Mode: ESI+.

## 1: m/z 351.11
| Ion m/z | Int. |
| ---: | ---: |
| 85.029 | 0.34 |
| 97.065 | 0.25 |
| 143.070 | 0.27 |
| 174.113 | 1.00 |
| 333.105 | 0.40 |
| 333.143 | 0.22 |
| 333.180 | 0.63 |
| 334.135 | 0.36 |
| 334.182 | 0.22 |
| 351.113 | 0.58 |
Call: By mass alone: 85.029 C4H5O2+. No confident formula. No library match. RT = 141 s

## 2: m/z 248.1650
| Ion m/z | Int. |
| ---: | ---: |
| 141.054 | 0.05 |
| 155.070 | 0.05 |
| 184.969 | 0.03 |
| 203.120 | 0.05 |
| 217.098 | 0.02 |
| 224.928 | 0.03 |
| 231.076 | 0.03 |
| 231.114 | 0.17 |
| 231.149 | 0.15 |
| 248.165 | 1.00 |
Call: Reads as calcium adduct ion (CaC9H26N3O2+). Estimated probability 0.53. RT = 142 s

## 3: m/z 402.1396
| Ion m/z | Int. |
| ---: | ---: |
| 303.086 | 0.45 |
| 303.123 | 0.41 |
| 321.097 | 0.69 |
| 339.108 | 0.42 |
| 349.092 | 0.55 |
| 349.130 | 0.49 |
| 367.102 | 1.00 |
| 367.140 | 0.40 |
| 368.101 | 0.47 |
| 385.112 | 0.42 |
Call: No confident formula. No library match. RT = 142 s

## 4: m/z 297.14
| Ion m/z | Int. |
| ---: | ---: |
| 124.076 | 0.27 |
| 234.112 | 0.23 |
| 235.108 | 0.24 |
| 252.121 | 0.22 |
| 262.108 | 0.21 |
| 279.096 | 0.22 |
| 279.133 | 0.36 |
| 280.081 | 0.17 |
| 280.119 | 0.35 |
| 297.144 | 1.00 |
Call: Reads as calcium adduct ion (CaC11H29O4S+). Estimated probability 0.53. RT = 144 s

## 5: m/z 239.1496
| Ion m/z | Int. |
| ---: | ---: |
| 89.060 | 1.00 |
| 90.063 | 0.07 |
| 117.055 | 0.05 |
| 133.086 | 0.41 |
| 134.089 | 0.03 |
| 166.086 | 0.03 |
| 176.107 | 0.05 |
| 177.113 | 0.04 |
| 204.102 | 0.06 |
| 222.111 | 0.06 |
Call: By mass alone: 89.060 C4H9O2+. Possible markers: 89.060 (polyethylene glycol unit). No confident formula. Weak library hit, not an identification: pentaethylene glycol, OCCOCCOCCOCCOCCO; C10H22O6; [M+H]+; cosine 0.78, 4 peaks. RT = 145 s

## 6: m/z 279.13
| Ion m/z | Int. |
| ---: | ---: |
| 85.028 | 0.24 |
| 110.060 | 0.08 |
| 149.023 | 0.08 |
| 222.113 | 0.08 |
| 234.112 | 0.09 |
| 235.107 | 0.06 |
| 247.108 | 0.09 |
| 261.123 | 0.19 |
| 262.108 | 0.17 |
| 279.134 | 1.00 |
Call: By mass alone: 85.028 C4H5O2+. No confident formula. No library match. RT = 146 s

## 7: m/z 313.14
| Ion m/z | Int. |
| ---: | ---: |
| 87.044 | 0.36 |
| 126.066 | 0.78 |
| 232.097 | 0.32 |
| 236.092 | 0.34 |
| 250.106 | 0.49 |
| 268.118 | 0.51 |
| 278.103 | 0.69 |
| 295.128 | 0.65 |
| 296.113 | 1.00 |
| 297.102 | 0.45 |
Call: By mass alone: 87.044 C4H7O2+. No confident formula. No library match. RT = 146 s

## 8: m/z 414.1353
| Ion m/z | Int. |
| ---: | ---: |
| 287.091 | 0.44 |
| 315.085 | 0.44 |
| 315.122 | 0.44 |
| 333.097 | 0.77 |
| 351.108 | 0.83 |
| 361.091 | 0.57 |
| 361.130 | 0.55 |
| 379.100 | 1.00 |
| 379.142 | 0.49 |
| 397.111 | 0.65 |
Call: No confident formula. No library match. RT = 146 s

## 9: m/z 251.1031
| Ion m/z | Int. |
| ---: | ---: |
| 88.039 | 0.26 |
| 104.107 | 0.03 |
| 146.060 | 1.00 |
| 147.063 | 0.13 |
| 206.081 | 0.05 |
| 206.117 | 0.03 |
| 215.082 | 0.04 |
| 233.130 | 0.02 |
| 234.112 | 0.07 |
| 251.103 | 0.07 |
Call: By mass alone: 88.039 C3H6NO2+. No confident formula. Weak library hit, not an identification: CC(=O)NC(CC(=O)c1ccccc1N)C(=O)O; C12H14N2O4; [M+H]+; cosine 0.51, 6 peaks. RT = 147 s

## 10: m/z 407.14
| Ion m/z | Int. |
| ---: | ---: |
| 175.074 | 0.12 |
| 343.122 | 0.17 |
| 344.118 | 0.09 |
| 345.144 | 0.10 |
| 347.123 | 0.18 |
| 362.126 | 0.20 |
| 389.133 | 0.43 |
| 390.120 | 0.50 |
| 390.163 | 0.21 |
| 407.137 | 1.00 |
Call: No confident formula. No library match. RT = 148 s

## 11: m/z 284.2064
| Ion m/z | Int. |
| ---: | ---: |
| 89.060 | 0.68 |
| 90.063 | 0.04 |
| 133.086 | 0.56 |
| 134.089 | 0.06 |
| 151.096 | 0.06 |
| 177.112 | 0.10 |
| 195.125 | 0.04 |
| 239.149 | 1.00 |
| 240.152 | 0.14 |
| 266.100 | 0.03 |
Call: No confident formula. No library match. RT = 148 s

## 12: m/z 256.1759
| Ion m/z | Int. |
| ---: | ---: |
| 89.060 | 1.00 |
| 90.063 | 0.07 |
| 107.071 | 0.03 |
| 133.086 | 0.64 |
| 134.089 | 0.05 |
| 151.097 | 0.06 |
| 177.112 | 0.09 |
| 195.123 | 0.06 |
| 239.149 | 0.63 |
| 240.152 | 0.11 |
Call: No confident formula. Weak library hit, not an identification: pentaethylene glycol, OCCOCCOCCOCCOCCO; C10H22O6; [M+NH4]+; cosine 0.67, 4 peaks. RT = 148 s

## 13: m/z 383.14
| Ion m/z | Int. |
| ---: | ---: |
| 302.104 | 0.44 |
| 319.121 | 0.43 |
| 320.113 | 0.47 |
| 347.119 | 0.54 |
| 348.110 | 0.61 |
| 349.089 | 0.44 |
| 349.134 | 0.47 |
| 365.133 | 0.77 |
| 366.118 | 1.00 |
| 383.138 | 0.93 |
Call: Reads as metal adduct ion. Estimated probability 0.67. RT = 148 s

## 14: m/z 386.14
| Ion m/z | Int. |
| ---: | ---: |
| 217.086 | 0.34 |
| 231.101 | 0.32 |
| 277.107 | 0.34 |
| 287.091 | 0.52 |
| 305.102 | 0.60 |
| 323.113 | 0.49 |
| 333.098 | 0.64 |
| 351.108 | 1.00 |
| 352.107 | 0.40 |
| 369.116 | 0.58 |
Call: Reads as calcium adduct ion (CaC17H29NO4Cl+). Estimated probability 0.70. RT = 149 s

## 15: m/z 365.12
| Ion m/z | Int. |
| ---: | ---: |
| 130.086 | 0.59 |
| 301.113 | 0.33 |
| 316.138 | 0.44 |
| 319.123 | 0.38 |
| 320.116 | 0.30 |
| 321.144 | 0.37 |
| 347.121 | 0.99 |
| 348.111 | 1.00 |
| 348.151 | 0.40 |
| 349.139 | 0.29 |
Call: No confident formula. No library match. RT = 150 s

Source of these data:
Source given for the study: environmental samples
MS platform: Q Exactive
Preparation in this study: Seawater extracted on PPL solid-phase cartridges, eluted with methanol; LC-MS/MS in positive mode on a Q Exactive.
Method: positive mode
Material: seawater dissolved organic matter
Extract: PPL solid-phase extraction
Dataset: Marine DOM Hawaii K-Bay Survey
